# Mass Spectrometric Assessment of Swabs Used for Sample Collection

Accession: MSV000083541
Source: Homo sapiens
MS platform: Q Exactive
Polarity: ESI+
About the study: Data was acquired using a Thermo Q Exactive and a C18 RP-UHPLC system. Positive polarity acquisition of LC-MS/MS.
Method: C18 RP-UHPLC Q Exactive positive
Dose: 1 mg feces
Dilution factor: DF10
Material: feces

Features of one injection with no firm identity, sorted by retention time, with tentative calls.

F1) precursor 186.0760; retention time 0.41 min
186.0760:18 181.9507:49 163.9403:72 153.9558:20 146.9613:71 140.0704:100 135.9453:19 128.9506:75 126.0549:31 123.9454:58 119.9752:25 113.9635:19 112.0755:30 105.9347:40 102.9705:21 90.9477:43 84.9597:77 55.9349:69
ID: Ion formula C8H12NO4+; adduct and structure open. This scan alone may not settle the call. Much of the strong signal is not assigned to this ion.

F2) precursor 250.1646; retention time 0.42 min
232.9275:8 232.1541:100[C11H22NO4+] 226.9541:9 226.9234:8 214.1435:7[C11H20NO3+] 205.0013:13 185.0480:6 100.1121:7[C6H14N+] 58.9609:5
ID: Best ion formula, uncertain: C11H24NO5+. This ion alone may not settle the call. Confidence 0.80.

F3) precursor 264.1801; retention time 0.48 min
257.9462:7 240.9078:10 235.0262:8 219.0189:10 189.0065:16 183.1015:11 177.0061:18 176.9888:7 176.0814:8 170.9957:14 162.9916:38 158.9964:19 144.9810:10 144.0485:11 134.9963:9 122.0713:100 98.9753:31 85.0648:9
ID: Best ion formula, uncertain: C12H26NO5+. This ion alone may not settle the call. Much of the strong signal is not assigned to this ion.
